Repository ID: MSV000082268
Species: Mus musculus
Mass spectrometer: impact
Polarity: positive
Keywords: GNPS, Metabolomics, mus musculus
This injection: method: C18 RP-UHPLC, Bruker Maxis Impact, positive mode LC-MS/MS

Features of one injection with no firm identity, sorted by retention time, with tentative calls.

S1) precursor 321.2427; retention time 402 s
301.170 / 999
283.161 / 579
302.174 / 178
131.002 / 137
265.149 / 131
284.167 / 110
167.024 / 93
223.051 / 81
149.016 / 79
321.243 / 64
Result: Ion formula probably C18H34NaO3+. Another ion of the same compound would help confirm this. Some main peaks are unassigned, so the spectrum may be mixed.

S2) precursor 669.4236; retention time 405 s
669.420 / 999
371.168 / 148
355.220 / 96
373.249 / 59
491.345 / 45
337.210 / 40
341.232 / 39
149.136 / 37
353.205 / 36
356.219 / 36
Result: C34H62NaO11+; most likely C34H62O11 as [M+Na]+. No structure assigned. Another ion of the same compound would help confirm this. Confidence 0.78.

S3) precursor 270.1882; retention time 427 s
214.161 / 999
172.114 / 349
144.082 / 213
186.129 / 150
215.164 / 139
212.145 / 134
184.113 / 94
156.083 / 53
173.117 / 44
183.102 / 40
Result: Ion formula probably C18H24NO+. This scan alone may not settle the call. Confidence 0.69.
Peak formulas, by exact mass: 214.161 C15H20N+; 212.145 C15H18N+; 186.129 C13H16N+; 184.113 C13H14N+; 172.114 C12H14N+; 156.083 C11H10N+; 144.082 C10H10N+

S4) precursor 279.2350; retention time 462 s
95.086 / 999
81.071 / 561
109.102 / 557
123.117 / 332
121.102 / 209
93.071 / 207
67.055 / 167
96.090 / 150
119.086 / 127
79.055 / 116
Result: Ion formula probably C18H31O2+. Confidence 0.80.
Peak formulas, by exact mass: 123.117 C9H15+; 121.102 C9H13+; 119.086 C9H11+; 109.102 C8H13+; 95.086 C7H11+; 93.071 C7H9+; 81.071 C6H9+; 79.055 C6H7+; 67.055 C5H7+
